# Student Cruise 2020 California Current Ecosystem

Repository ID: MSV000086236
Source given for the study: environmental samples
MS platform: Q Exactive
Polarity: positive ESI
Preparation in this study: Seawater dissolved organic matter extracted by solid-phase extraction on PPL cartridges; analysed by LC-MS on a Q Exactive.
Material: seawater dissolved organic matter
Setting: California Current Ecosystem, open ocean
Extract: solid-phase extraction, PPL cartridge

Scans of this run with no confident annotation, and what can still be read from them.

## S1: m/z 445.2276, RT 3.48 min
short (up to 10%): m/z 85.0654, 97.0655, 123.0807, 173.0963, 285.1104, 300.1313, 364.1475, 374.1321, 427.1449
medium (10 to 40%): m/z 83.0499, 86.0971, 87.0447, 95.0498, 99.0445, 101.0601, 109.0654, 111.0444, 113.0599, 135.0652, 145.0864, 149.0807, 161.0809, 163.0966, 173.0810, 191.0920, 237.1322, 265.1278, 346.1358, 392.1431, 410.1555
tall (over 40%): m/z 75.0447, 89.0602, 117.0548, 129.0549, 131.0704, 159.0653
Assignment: Low-mass fragments fit 145.0864 C7H13O3+, 131.0704 C6H11O3+, 129.0549 C6H9O3+, 123.0807 C8H11O+, 117.0548 C5H9O3+, 113.0599 C6H9O2+, 111.0444 C6H7O2+, 109.0654 C7H9O+, 101.0601 C5H9O2+, 99.0445 C5H7O2+, 97.0655 C6H9O+, 95.0498 C6H7O+, 89.0602 C4H9O2+, 87.0447 C4H7O2+, 86.0971 C5H12N+, 85.0654 C5H9O+, 83.0499 C5H7O+, 75.0447 C3H7O2+. Possible markers: 89.0602 (polyethylene glycol unit). Formula: undetermined. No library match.

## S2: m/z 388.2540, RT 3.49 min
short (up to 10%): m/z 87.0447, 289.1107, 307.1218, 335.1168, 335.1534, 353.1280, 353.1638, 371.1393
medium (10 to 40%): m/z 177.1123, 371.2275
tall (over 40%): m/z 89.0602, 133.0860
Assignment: Likely Octaethylene glycol, OCCOCCOCCOCCOCCOCCOCCOCCO (C16H34O9, [M+NH4]+). Class: Organooxygen compounds.
Possible structures for C16H34O9 [M+NH4]+ (probability): Octaethylene glycol, OCCOCCOCCOCCOCCOCCOCCOCCO 88%; not listed 12%
Peak formulas, by exact mass: 87.0447 C4H7O2+; 89.0602 C4H9O2+ (*CCOCCO); 133.0860 C6H13O3+ (*CCOCCOCCO); 177.1123 C8H17O4+ (*CCOCCOCCOCCO); 371.2275 C16H35O9+

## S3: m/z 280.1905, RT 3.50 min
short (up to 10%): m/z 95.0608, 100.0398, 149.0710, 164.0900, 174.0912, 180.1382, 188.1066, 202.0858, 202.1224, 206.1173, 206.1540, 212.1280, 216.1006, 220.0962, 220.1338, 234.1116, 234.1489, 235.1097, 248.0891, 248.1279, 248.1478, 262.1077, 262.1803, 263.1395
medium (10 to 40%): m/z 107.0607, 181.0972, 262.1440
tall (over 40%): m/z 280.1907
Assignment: Ion formula probably C16H26NO3+. A better scan would help confirm this.

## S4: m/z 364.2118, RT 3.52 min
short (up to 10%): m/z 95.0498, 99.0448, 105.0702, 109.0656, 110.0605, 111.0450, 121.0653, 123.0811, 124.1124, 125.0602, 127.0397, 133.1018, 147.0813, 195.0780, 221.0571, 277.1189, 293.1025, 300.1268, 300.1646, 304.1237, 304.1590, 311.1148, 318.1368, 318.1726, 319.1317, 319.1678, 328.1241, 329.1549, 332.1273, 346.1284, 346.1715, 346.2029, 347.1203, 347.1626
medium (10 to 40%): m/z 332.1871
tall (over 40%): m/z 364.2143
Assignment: C20H30NO5+; most likely C20H29NO5 as [M+H]+. No structure assigned.
Peak formulas, by exact mass: 95.0498 C6H7O+; 99.0448 C5H7O2+; 105.0702 C8H9+; 109.0656 C7H9O+; 110.0605 C6H8NO+; 111.0450 C6H7O2+; 121.0653 C8H9O+; 123.0811 C8H11O+; 124.1124 C8H14N+; 125.0602 C7H9O2+; 127.0397 C6H7O3+; 133.1018 C10H13+; 147.0813 C10H11O+; 332.1871 C19H26NO4+; 346.2029 C20H28NO4+; 364.2143 C20H30NO5+ precursor

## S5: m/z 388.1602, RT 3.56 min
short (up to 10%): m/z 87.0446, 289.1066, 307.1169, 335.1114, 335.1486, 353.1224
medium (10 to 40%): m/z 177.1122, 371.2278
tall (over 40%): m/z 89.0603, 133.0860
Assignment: C17H26NO9+; most likely C17H22O9 as [M+NH4]+. No structure assigned.
Peak formulas, by exact mass: 87.0446 C4H7O2+; 89.0603 C4H9O2+; 133.0860 C6H13O3+; 177.1122 C8H17O4+

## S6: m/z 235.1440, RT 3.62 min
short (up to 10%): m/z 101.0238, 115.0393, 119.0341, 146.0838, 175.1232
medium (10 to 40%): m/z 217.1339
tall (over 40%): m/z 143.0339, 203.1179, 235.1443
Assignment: Ion formula probably C13H19N2O2+.
Peak formulas, by exact mass: 175.1232 C11H15N2+; 203.1179 C12H15N2O+; 217.1339 C13H17N2O+; 235.1443 C13H19N2O2+ precursor

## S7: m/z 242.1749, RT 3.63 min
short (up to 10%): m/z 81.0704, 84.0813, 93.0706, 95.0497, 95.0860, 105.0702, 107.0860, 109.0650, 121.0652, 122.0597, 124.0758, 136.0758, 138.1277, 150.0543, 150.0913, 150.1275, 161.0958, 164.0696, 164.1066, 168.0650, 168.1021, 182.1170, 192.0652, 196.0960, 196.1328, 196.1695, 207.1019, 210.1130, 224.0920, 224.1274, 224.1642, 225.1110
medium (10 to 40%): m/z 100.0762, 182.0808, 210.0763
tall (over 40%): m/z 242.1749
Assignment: Ion formula probably C13H24NO3+.

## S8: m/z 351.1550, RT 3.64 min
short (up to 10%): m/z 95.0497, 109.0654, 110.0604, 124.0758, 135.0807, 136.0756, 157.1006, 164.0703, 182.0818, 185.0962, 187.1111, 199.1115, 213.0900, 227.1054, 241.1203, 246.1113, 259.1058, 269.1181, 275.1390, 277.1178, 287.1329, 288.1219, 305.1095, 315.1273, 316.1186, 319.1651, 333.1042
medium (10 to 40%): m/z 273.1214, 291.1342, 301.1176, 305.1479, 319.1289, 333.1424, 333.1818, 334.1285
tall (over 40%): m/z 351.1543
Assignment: Ion formula probably C17H23N2O6+. A better scan would help confirm this.
Peak formulas, by exact mass: 95.0497 C6H7O+; 109.0654 C7H9O+; 110.0604 C6H8NO+; 124.0758 C7H10NO+; 135.0807 C9H11O+; 136.0756 C8H10NO+; 164.0703 C9H10NO2+; 182.0818 C9H12NO3+; 185.0962 C13H13O+; 199.1115 C14H15O+; 259.1058 C11H17NO6+•; 273.1214 C12H19NO6+•; 275.1390 C15H19N2O3+; 291.1342 C15H19N2O4+; 316.1186 C17H18NO5+; 319.1289 C16H19N2O5+; 334.1285 C17H20NO6+; 351.1543 C17H23N2O6+ precursor

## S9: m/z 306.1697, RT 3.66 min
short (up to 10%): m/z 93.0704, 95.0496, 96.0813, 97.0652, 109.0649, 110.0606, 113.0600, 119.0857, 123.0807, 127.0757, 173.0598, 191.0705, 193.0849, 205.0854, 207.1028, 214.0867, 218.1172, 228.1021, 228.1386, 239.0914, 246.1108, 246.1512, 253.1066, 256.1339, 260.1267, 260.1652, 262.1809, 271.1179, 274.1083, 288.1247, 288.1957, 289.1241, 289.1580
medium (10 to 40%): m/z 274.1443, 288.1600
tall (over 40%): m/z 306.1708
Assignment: C17H24NO4+; most likely C17H23NO4 as [M+H]+. No structure assigned.
Peak formulas, by exact mass: 93.0704 C7H9+; 95.0496 C6H7O+; 96.0813 C6H10N+; 97.0652 C6H9O+; 109.0649 C7H9O+; 110.0606 C6H8NO+; 113.0600 C6H9O2+; 119.0857 C9H11+; 123.0807 C8H11O+; 127.0757 C7H11O2+; 173.0598 C11H9O2+; 191.0705 C11H11O3+; 207.1028 C12H15O3+; 218.1172 C13H16NO2+; 228.1021 C14H14NO2+; 228.1386 C15H18NO+; 256.1339 C16H18NO2+; 260.1652 C16H22NO2+; 262.1809 C16H24NO2+; 274.1443 C16H20NO3+; 288.1600 C17H22NO3+; 306.1708 C17H24NO4+ precursor

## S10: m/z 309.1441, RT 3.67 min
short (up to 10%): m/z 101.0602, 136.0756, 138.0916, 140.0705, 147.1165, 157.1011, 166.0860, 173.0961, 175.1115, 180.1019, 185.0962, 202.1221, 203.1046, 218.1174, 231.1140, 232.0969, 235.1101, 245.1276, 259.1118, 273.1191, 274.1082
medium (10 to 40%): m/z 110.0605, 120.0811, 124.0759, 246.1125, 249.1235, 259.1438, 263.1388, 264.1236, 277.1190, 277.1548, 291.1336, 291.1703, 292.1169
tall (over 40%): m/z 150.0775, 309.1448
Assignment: The ion is C15H21N2O5+. A better scan would help confirm this.
Peak formulas, by exact mass: 101.0602 C5H9O2+; 110.0605 C6H8NO+; 120.0811 C8H10N+; 124.0759 C7H10NO+; 136.0756 C8H10NO+; 138.0916 C8H12NO+; 140.0705 C7H10NO2+; 147.1165 C11H15+; 150.0775 C5H12NO4+; 157.1011 C12H13+; 166.0860 C9H12NO2+; 173.0961 C12H13O+; 175.1115 C12H15O+; 180.1019 C10H14NO2+; 185.0962 C13H13O+; 218.1174 C13H16NO2+; 231.1140 C13H15N2O2+; 232.0969 C13H14NO3+; 246.1125 C14H16NO3+; 249.1235 C13H17N2O3+; 264.1236 C14H18NO4+; 274.1082 C15H16NO4+; 277.1190 C14H17N2O4+; 309.1448 C15H21N2O5+ precursor

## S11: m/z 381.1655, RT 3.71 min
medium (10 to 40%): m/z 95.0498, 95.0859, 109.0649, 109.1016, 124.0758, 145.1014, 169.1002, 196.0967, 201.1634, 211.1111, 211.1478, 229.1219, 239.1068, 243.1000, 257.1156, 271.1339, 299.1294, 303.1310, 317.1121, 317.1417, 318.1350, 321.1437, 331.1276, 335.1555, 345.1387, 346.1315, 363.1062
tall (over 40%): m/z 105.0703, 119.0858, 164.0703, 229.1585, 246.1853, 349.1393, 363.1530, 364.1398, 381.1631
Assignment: Ion formula probably C18H25N2O7+. A better scan would help confirm this.
Peak formulas, by exact mass: 95.0498 C6H7O+; 95.0859 C7H11+; 105.0703 C8H9+; 109.0649 C7H9O+; 109.1016 C8H13+; 119.0858 C9H11+; 124.0758 C7H10NO+; 145.1014 C11H13+; 164.0703 C9H10NO2+; 196.0967 C10H14NO3+; 211.1478 C16H19+; 229.1585 C16H21O+; 239.1068 C16H15O2+; 246.1853 C16H24NO+; 271.1339 C17H19O3+; 318.1350 C17H20NO5+; 349.1393 C17H21N2O6+; 364.1398 C18H22NO7+; 381.1631 C18H25N2O7+ precursor

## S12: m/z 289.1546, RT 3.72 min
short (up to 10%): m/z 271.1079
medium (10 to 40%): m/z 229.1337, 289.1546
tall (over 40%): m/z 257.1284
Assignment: Tentatively COC(=O)c1ccc(C)cc1C1=NC(C)(C(C)C)C(=O)N1 (C16H20N2O3, [M+H]+).
Possible structures for C16H20N2O3 [M+H]+ (probability): COC(=O)c1ccc(C)cc1C1=NC(C)(C(C)C)C(=O)N1 62%; Imazamethabenz methyl (meta), COC(=O)c1cc(C)ccc1C1=NC(C)(C(C)C)C(=O)N1 16%; Rollipyrrole, C=CC1=C(C)C(=O)NC1(C=C1NC(=O)C(CC)=C1C)OC 6%; CCC1=C(C)C(=O)NC1=Cc1[nH]c(C)c(C(=O)OC)c1C 4%; not listed 12%
Peak formulas, by exact mass: 229.1337 C14H17N2O+; 257.1284 C15H17N2O2+; 289.1546 C16H21N2O3+ precursor

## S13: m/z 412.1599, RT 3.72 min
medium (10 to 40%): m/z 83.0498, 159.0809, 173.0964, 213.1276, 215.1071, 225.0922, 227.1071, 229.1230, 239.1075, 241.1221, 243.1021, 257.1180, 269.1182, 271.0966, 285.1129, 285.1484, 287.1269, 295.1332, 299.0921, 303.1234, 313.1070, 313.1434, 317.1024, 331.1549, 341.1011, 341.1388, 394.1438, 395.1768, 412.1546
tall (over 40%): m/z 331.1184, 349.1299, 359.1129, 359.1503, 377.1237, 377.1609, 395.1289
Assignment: C19H26NO9+; most likely C19H22O9 as [M+NH4]+. No structure assigned.
Peak formulas, by exact mass: 83.0498 C5H7O+; 159.0809 C11H11O+; 173.0964 C12H13O+; 213.1276 C15H17O+; 215.1071 C14H15O2+; 225.0922 C15H13O2+; 227.1071 C15H15O2+; 229.1230 C15H17O2+; 239.1075 C16H15O2+; 241.1221 C16H17O2+; 243.1021 C15H15O3+; 257.1180 C16H17O3+; 269.1182 C17H17O3+; 271.0966 C16H15O4+; 285.1129 C17H17O4+; 285.1484 C18H21O3+; 299.0921 C17H15O5+; 303.1234 C17H19O5+; 313.1070 C18H17O5+; 317.1024 C17H17O6+; 331.1184 C18H19O6+; 349.1299 C18H21O7+; 359.1129 C19H19O7+; 377.1237 C19H21O8+

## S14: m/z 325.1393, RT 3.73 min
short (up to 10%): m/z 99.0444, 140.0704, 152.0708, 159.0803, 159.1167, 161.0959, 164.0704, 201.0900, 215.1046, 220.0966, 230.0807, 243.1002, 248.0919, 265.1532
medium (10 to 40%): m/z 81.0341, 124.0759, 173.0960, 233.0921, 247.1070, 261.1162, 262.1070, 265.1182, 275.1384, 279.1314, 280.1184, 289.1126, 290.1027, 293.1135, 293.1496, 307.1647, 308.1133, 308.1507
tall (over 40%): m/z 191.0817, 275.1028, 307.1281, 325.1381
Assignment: Mass differences fit NH3 to 308.1133, CH4O to 293.1135, H2O + NH3 to 290.1027, C2H4O2 to 265.1182. Low-mass fragments fit 152.0708 C8H10NO2+, 124.0759 C7H10NO+, 99.0444 C5H7O2+, 81.0341 C5H5O+. Formula: undetermined. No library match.

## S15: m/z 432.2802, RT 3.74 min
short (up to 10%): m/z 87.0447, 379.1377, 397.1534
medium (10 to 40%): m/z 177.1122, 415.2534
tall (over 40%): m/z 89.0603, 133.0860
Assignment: Likely Nonaethylene glycol, OCCOCCOCCOCCOCCOCCOCCOCCOCCO (C18H38O10, [M+NH4]+). Class: Organooxygen compounds.
Possible structures for C18H38O10 [M+NH4]+ (probability): Nonaethylene glycol, OCCOCCOCCOCCOCCOCCOCCOCCOCCO 86%; not listed 14%
Peak formulas, by exact mass: 87.0447 C4H7O2+; 89.0603 C4H9O2+ (*CCOCCO); 133.0860 C6H13O3+ (*CCOCCOCCO); 177.1122 C8H17O4+ (*CCOCCOCCOCCO); 415.2534 C18H39O10+

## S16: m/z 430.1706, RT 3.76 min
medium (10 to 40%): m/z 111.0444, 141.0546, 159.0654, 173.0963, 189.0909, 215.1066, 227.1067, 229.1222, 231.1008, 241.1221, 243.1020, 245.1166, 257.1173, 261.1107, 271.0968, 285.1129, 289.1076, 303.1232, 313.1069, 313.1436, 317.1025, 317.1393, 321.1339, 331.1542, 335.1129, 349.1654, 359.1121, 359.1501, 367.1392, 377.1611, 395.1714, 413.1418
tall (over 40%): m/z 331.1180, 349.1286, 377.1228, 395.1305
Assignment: C19H28NO10+; most likely C19H24O10 as [M+NH4]+. No structure assigned.
Peak formulas, by exact mass: 111.0444 C6H7O2+; 141.0546 C7H9O3+; 159.0654 C7H11O4+; 173.0963 C12H13O+; 189.0909 C12H13O2+; 215.1066 C14H15O2+; 227.1067 C15H15O2+; 229.1222 C15H17O2+; 241.1221 C16H17O2+; 257.1173 C16H17O3+; 271.0968 C16H15O4+; 285.1129 C17H17O4+; 289.1076 C16H17O5+; 303.1232 C17H19O5+; 313.1069 C18H17O5+; 317.1025 C17H17O6+; 317.1393 C18H21O5+; 321.1339 C17H21O6+; 331.1180 C18H19O6+; 335.1129 C17H19O7+; 349.1286 C18H21O7+; 367.1392 C18H23O8+; 377.1228 C19H21O8+
